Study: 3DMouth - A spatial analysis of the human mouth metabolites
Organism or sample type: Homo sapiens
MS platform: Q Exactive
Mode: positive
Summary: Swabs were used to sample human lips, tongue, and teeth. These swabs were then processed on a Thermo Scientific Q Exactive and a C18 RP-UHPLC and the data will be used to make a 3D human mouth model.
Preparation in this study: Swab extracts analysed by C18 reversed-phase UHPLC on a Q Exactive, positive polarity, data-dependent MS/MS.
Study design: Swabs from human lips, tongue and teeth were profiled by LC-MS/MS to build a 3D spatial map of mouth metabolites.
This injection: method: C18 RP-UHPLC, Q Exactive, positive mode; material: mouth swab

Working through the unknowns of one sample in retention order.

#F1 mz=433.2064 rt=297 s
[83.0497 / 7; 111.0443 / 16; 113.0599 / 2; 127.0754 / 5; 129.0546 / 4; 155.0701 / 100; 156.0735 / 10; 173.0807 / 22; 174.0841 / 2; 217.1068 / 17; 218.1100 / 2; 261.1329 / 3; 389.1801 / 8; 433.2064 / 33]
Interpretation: [M+H]+ of C20H32O10; best candidate, uncertain: 1,4,7,14,17,20-hexaoxacyclohexacosane-8,13,21,26-tetrone, O=C1CCCCC(=O)OCCOCCOC(=O)CCCCC(=O)OCCOCCO1. Estimated probability 0.67.
Ranked candidates for C20H32O10 [M+H]+: 1,4,7,14,17,20-hexaoxacyclohexacosane-8,13,21,26-tetrone, O=C1CCCCC(=O)OCCOCCOC(=O)CCCCC(=O)OCCOCCO1, p=0.67; other, p=0.33
Annotated peaks: 83.0497: C5H7O+; 111.0443: C6H7O2+; 127.0754: C7H11O2+; 173.0807: C8H13O4+; 217.1068: C10H17O5+; 389.1801: C18H29O9+; 433.2064: C20H33O10+ precursor

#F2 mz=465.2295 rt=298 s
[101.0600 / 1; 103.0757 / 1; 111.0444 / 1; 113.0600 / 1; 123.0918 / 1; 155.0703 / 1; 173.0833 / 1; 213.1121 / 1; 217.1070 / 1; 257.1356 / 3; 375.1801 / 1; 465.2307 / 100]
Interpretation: Likely formula C21H36O11 ([M+H]+, ion C21H37O11+). A better scan would help confirm this. Estimated probability 0.70.
Annotated peaks: 101.0600: C5H9O2+; 103.0757: C5H11O2+; 111.0444: C6H7O2+; 113.0600: C6H9O2+; 213.1121: C11H17O4+; 217.1070: C10H17O5+; 375.1801: C21H27O6+; 465.2307: C21H37O11+ precursor

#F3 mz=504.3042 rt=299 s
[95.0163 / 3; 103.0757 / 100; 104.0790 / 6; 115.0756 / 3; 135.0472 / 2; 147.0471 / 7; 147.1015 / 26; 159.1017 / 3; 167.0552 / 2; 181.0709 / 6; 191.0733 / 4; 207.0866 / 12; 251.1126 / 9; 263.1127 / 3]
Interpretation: Best ion formula, uncertain: C27H42N3O6+. This spectrum alone may not be enough to confirm it. Estimated probability 0.55.
Annotated peaks: 103.0757: C5H11O2+; 147.1015: C7H15O3+; 181.0709: C6H13O6+; 207.0866: C8H15O6+

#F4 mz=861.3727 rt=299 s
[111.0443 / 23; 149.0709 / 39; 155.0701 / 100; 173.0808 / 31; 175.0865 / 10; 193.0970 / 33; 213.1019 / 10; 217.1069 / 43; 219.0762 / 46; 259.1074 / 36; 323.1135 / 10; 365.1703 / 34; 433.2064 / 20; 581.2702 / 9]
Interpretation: Not annotated.

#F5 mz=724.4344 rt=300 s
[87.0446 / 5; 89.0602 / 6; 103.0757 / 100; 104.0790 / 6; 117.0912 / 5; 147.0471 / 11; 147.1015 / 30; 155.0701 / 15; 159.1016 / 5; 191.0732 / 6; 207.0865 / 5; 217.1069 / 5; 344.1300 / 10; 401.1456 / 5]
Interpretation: Low-mass fragments fit 89.0602 C4H9O2+, 87.0446 C4H7O2+.

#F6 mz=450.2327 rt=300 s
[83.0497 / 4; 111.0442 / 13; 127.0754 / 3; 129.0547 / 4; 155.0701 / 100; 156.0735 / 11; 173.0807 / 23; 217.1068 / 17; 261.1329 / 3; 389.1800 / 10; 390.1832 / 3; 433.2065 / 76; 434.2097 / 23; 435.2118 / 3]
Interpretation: Likely 1,4,7,14,17,20-hexaoxacyclohexacosane-8,13,21,26-tetrone, O=C1CCCCC(=O)OCCOCCOC(=O)CCCCC(=O)OCCOCCO1 (C20H32O10, [M+NH4]+). Estimated probability 0.74.
Ranked candidates for C20H32O10 [M+NH4]+: 1,4,7,14,17,20-hexaoxacyclohexacosane-8,13,21,26-tetrone, O=C1CCCCC(=O)OCCOCCOC(=O)CCCCC(=O)OCCOCCO1, p=0.74; other, p=0.26
Annotated peaks: 83.0497: C5H7O+; 111.0442: C6H7O2+; 173.0807: C8H13O4+; 217.1068: C10H17O5+; 389.1800: C18H29O9+; 433.2065: C20H33O10+

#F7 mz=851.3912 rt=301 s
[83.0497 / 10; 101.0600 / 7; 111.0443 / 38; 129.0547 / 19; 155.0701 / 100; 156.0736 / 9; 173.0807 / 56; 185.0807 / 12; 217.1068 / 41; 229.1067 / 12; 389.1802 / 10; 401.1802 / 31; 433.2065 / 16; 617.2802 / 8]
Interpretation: Best ion formula, uncertain: C39H63O20+. Estimated probability 0.69.
Annotated peaks: 83.0497: C5H7O+; 101.0600: C5H9O2+; 111.0443: C6H7O2+; 129.0547: C6H9O3+; 173.0807: C8H13O4+; 185.0807: C9H13O4+; 217.1068: C10H17O5+; 229.1067: C11H17O5+; 389.1802: C18H29O9+; 401.1802: C19H29O9+; 433.2065: C20H33O10+; 617.2802: C29H45O14+

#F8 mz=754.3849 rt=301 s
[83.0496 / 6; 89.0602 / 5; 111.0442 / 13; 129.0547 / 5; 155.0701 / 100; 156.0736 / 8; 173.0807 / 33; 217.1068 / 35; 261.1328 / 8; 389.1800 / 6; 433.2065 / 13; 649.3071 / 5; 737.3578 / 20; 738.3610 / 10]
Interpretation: Likely formula C34H56O17 ([M+NH4]+, ion C34H60NO17+). Estimated probability 0.85.
Annotated peaks: 83.0496: C5H7O+; 89.0602: C4H9O2+; 111.0442: C6H7O2+; 129.0547: C6H9O3+; 173.0807: C8H13O4+; 217.1068: C10H17O5+; 261.1328: C12H21O6+; 389.1800: C18H29O9+; 433.2065: C20H33O10+; 649.3071: C30H49O15+; 737.3578: C34H57O17+

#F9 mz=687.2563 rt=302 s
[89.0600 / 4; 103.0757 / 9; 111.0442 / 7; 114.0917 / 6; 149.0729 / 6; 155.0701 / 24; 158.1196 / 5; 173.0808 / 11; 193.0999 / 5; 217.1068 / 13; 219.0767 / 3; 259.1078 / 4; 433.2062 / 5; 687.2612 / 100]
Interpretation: Best ion formula, uncertain: C30H48KO15+. This ion alone may not settle the call. Estimated probability 0.69.
Annotated peaks: 89.0600: C4H9O2+; 103.0757: C5H11O2+; 111.0442: C6H7O2+; 149.0729: C8H14K+; 173.0808: C8H13O4+; 217.1068: C10H17O5+; 219.0767: C11H16KO2+; 259.1078: C14H20KO2+; 433.2062: C20H33O10+; 687.2612: C30H48KO15+ precursor

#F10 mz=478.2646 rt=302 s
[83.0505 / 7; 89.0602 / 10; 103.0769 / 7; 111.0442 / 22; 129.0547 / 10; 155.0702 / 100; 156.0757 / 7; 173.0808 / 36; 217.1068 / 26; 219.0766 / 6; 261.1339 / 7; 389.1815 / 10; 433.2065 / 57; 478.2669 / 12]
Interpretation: Likely formula C22H36O10 ([M+NH4]+, ion C22H40NO10+). A better scan would help confirm this. Estimated probability 0.82.
Annotated peaks: 83.0505: C5H7O+; 89.0602: C4H9O2+; 103.0769: C5H11O2+; 111.0442: C6H7O2+; 129.0547: C6H9O3+; 173.0808: C8H13O4+; 217.1068: C10H17O5+; 261.1339: C12H21O6+; 389.1815: C18H29O9+; 433.2065: C20H33O10+; 478.2669: C22H40NO10+ precursor

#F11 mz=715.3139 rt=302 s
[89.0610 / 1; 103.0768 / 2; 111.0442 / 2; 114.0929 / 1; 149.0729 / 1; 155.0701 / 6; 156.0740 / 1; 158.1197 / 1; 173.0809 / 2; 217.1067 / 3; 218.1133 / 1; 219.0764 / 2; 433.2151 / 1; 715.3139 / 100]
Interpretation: Likely formula C32H52O16 ([M+Na]+, ion C32H52NaO16+). Likely class: Carboxylic acids and derivatives. This ion alone may not settle the call. Estimated probability 0.90.
Annotated peaks: 89.0610: C4H9O2+; 103.0768: C5H11O2+; 111.0442: C6H7O2+; 173.0809: C8H13O4+; 715.3139: C32H52NaO16+ precursor

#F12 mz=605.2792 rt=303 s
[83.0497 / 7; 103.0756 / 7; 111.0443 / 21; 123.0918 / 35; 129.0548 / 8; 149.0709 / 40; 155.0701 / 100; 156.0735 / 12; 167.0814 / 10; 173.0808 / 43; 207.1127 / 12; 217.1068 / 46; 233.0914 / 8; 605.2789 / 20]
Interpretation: Best ion formula, uncertain: C28H45O14+. A better scan would help confirm this. Estimated probability 0.74.
Annotated peaks: 83.0497: C5H7O+; 103.0756: C5H11O2+; 111.0443: C6H7O2+; 129.0548: C6H9O3+; 173.0808: C8H13O4+; 217.1068: C10H17O5+; 605.2789: C28H45O14+ precursor

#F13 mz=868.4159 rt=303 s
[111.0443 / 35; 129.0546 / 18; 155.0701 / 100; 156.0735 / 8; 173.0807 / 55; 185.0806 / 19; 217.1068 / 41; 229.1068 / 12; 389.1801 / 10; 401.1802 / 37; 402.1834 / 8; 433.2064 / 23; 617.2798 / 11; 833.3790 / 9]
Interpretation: Best ion formula, uncertain: C39H66NO20+. Estimated probability 0.85.
Annotated peaks: 111.0443: C6H7O2+; 129.0546: C6H9O3+; 173.0807: C8H13O4+; 185.0806: C9H13O4+; 217.1068: C10H17O5+; 229.1068: C11H17O5+; 389.1801: C18H29O9+; 401.1802: C19H29O9+; 617.2798: C29H45O14+; 833.3790: C39H61O19+

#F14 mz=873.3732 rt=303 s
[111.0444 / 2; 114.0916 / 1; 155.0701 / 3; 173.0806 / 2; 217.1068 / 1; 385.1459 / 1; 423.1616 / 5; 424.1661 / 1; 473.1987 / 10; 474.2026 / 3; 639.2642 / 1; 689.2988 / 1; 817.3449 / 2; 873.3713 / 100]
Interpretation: Best ion formula, uncertain: C39H62NaO20+. This ion alone may not settle the call. Estimated probability 0.82.
Annotated peaks: 111.0444: C6H7O2+; 873.3713: C39H62NaO20+ precursor

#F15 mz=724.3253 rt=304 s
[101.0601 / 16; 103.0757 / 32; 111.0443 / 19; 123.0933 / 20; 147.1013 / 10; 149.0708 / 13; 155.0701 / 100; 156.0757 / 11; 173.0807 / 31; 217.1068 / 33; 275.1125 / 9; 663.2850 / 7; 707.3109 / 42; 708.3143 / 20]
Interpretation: Low-mass fragments fit 123.0933 C7H11N2+.

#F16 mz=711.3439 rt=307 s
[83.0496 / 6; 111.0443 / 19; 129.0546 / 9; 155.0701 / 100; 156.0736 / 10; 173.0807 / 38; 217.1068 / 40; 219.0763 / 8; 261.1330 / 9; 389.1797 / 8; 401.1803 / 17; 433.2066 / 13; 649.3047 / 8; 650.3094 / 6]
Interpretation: Best ion formula, uncertain: C32H55O17+. Estimated probability 0.55.
Annotated peaks: 83.0496: C5H7O+; 111.0443: C6H7O2+; 129.0546: C6H9O3+; 173.0807: C8H13O4+; 217.1068: C10H17O5+; 261.1330: C12H21O6+; 401.1803: C19H29O9+; 433.2066: C20H33O10+; 649.3047: C30H49O15+

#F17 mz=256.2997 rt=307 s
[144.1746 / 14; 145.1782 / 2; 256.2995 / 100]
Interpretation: Ion formula C17H38N+; adduct and structure open. Estimated probability 1.00.
Annotated peaks: 144.1746: C9H22N+; 256.2995: C17H38N+ precursor

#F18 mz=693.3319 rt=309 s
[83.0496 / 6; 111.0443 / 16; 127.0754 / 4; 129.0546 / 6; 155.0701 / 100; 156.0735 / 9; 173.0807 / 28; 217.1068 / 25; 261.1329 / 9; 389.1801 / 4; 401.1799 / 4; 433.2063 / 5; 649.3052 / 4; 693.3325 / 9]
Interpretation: Likely formula C32H52O16 ([M+H]+, ion C32H53O16+). Estimated probability 0.77.
Annotated peaks: 83.0496: C5H7O+; 111.0443: C6H7O2+; 127.0754: C7H11O2+; 129.0546: C6H9O3+; 173.0807: C8H13O4+; 217.1068: C10H17O5+; 261.1329: C12H21O6+; 389.1801: C18H29O9+; 433.2063: C20H33O10+; 649.3052: C30H49O15+; 693.3325: C32H53O16+ precursor

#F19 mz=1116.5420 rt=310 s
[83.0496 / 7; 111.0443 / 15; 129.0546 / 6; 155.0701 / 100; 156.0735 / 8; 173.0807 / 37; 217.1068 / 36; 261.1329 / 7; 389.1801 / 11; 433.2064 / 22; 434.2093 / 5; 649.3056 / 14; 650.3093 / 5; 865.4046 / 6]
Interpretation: Best ion formula, uncertain: C50H86NO26+. Estimated probability 0.67.
Annotated peaks: 83.0496: C5H7O+; 111.0443: C6H7O2+; 129.0546: C6H9O3+; 173.0807: C8H13O4+; 217.1068: C10H17O5+; 261.1329: C12H21O6+; 389.1801: C18H29O9+; 649.3056: C30H49O15+; 865.4046: C40H65O20+

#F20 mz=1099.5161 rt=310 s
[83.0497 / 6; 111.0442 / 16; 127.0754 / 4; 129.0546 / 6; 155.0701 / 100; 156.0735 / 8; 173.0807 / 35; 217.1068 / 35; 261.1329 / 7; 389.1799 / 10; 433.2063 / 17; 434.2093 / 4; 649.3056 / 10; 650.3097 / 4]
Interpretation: Best ion formula, uncertain: C50H83O26+. Estimated probability 0.51.
Annotated peaks: 83.0497: C5H7O+; 111.0442: C6H7O2+; 129.0546: C6H9O3+; 173.0807: C8H13O4+; 217.1068: C10H17O5+; 261.1329: C12H21O6+; 389.1799: C18H29O9+; 649.3056: C30H49O15+

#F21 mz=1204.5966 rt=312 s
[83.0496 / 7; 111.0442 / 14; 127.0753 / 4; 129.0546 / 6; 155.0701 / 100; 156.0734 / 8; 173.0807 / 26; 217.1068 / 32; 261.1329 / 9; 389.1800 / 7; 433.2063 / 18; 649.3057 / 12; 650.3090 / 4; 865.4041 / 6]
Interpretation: Likely formula C54H90O28 ([M+NH4]+, ion C54H94NO28+). Estimated probability 0.77.
Annotated peaks: 83.0496: C5H7O+; 111.0442: C6H7O2+; 127.0753: C7H11O2+; 129.0546: C6H9O3+; 173.0807: C8H13O4+; 217.1068: C10H17O5+; 261.1329: C12H21O6+; 389.1800: C18H29O9+; 865.4041: C40H65O20+

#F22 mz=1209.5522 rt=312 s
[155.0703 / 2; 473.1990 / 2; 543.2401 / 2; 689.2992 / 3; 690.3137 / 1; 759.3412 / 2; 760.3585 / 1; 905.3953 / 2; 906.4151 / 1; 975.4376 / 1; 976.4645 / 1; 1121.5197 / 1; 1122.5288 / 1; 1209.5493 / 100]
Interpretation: Likely formula C54H90O28 ([M+Na]+, ion C54H90NaO28+). This ion alone may not settle the call. Estimated probability 0.71.

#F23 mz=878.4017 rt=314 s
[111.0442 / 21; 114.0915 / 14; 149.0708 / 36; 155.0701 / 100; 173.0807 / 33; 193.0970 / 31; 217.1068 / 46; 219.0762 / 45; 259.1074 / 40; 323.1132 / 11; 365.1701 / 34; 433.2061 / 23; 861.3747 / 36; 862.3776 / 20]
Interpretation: Best ion formula, uncertain: C41H60N5O16+. Estimated probability 0.58.
Annotated peaks: 111.0442: C6H7O2+; 114.0915: C6H12NO+; 149.0708: C8H9N2O+; 173.0807: C8H13O4+; 193.0970: C10H13N2O2+; 219.0762: C11H11N2O3+; 259.1074: C14H15N2O3+; 861.3747: C41H57N4O16+; 862.3776: C40H56N5O16+

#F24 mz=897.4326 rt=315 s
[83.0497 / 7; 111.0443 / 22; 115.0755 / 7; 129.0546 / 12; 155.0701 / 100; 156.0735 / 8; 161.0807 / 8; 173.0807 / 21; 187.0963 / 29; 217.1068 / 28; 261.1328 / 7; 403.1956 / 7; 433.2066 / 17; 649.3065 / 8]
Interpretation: Best ion formula, uncertain: C41H69O21+. This ion alone may not settle the call. Estimated probability 0.84.
Annotated peaks: 83.0497: C5H7O+; 111.0443: C6H7O2+; 115.0755: C6H11O2+; 129.0546: C6H9O3+; 161.0807: C7H13O4+; 173.0807: C8H13O4+; 187.0963: C9H15O4+; 217.1068: C10H17O5+; 261.1328: C12H21O6+; 403.1956: C19H31O9+; 433.2066: C20H33O10+; 649.3065: C30H49O15+

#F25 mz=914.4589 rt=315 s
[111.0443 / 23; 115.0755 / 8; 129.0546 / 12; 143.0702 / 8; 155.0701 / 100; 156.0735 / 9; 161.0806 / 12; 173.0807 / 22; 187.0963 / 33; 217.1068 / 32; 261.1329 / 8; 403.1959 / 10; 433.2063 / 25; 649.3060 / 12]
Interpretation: Likely formula C41H68O21 ([M+NH4]+, ion C41H72NO21+). Estimated probability 0.90.
Annotated peaks: 111.0443: C6H7O2+; 115.0755: C6H11O2+; 129.0546: C6H9O3+; 143.0702: C7H11O3+; 161.0806: C7H13O4+; 173.0807: C8H13O4+; 187.0963: C9H15O4+; 217.1068: C10H17O5+; 261.1329: C12H21O6+; 403.1959: C19H31O9+; 649.3060: C30H49O15+

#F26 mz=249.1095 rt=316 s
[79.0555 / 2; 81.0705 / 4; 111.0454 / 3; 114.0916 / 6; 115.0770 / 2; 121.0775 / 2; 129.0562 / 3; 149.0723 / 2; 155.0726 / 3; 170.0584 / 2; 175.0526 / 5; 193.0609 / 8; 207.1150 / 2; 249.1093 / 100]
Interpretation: Likely formula C12H18O4 ([M+Na]+, ion C12H18NaO4+).

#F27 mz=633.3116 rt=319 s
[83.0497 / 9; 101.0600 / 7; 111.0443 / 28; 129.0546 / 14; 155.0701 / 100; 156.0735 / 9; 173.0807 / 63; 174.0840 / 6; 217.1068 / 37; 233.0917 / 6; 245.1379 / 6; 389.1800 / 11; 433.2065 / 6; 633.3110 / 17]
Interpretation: Best ion formula, uncertain: C30H49O14+. Estimated probability 0.69.
Annotated peaks: 83.0497: C5H7O+; 101.0600: C5H9O2+; 111.0443: C6H7O2+; 129.0546: C6H9O3+; 173.0807: C8H13O4+; 217.1068: C10H17O5+; 245.1379: C12H21O5+; 389.1800: C18H29O9+; 433.2065: C20H33O10+; 633.3110: C30H49O14+ precursor

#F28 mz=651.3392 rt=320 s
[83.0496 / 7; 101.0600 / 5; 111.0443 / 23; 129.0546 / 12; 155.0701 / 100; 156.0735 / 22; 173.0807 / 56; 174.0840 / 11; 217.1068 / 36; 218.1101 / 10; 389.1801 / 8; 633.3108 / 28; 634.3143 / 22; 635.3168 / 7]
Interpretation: Best ion formula, uncertain: C30H52NO14+. The selected precursor is its M+1 isotope peak. Estimated probability 0.87.

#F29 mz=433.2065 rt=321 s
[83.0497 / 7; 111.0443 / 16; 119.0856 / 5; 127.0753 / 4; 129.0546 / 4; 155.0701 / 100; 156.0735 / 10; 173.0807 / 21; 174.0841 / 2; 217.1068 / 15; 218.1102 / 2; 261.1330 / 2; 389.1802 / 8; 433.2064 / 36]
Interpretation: [M+H]+ of C20H32O10; best candidate, uncertain: 1,4,7,14,17,20-hexaoxacyclohexacosane-8,13,21,26-tetrone, O=C1CCCCC(=O)OCCOCCOC(=O)CCCCC(=O)OCCOCCO1. Likely class: Carboxylic acids and derivatives. Estimated probability 0.67.
Ranked candidates for C20H32O10 [M+H]+: 1,4,7,14,17,20-hexaoxacyclohexacosane-8,13,21,26-tetrone, O=C1CCCCC(=O)OCCOCCOC(=O)CCCCC(=O)OCCOCCO1, p=0.67; other, p=0.33
Annotated peaks: 83.0497: C5H7O+; 111.0443: C6H7O2+; 119.0856: C9H11+; 127.0753: C7H11O2+; 173.0807: C8H13O4+; 217.1068: C10H17O5+; 389.1802: C18H29O9+; 433.2064: C20H33O10+ precursor
